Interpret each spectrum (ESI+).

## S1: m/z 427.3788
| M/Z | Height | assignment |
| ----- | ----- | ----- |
| 71.0879 | 43 |  |
| 105.0285 | 55 |  |
| 121.0999 | 85 | C9H13+ |
| 139.1105 | 155 | C9H15O+ |
| 185.1173 | 1000 | C10H17O3+ |
| 203.1272 | 97 | C10H19O4+ |
| 297.2480 | 166 |  |
| 315.2498 | 143 |  |
| 343.1987 | 64 |  |
| 344.2053 | 84 |  |
| 397.2492 | 48 |  |
| 410.4092 | 95 |  |
| 410.4283 | 48 |  |
| 427.3773 | 990 | C26H51O4+ (precursor) |
C26H51O4+; most likely C26H50O4 as [M+H]+. No structure assigned. Class: Fatty Acyls. This scan alone may not settle the call. Elutes at 331 s.
Possible structures for C26H50O4 [M+H]+ (probability): 20% Dioctyl sebacate, CCCCCCCCOC(=O)CCCCCCCCC(=O)OCCCCCCCC; 11% bis (2ethylhexyl) sebacate, CCCCC(CC)COC(=O)CCCCCCCCC(=O)OCC(CC)CCCC; 7% bis(6-methylheptyl) decanedioate, CC(C)CCCCCOC(=O)CCCCCCCCC(=O)OCCCCCC(C)C; 4% bis(2-ethylhexyl) 2,5-diethylhexanedioate, CCCCC(CC)COC(=O)C(CC)CCC(CC)C(=O)OCC(CC)CCCC; 58% not listed

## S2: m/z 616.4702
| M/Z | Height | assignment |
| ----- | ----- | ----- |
| 104.1076 | 19 | C5H14NO+ |
| 557.1729 | 10 |  |
| 557.3953 | 370 | C29H59NaO6P+ (C3H9N lost) |
| 581.4586 | 8 |  |
| 616.4706 | 1000 | C32H68NNaO6P+ (precursor) |
A weak lead: LPC O-24:0, C32H68NO6P, [M+Na]+. This scan alone may not settle the call. Elutes at 334 s.

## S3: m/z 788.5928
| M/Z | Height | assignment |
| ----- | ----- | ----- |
| 184.0731 | 125 | C5H15NO4P+ |
| 730.5415 | 1000 | C40H77NO8P+ (C2H6N2 lost) |
| 788.5949 | 220 | C42H83N3O8P+ (precursor) |
Tentative composition C42H83N3O8P+. Elutes at 334 s.
Possible structures for C42H82N3O8P [M+H]+ (probability): 14% CCCCCCCCCCCCCCCC(=O)OCC(COP(=O)([O-])OCC[N+](C)(C)C)OC(=O)CCCCCCCCCCCCC1(CCCC)N=N1; 5% CCCCCCCCCCCCCCCCCC(=O)OCC(COP(=O)([O-])OCC[N+](C)(C)C)OC(=O)CCCCCCCCCCC1(CCCC)N=N1; 3% CCCCCCCCCCCCCCCCCC(=O)OCC(COP(=O)([O-])OCC[N+](C)(C)C)OC(=O)CCCCC1(CCCCCCCCCC)N=N1; 78% not listed

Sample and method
Source: Homo sapiens
Study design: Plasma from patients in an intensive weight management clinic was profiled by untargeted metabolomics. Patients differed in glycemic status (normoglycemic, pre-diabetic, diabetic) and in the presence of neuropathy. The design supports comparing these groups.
Clinical group: Pre-diabetic
Method: reversed-phase LC-MS QTOF positive mode
Neuropathy: Neuropathy
Material: plasma
Project: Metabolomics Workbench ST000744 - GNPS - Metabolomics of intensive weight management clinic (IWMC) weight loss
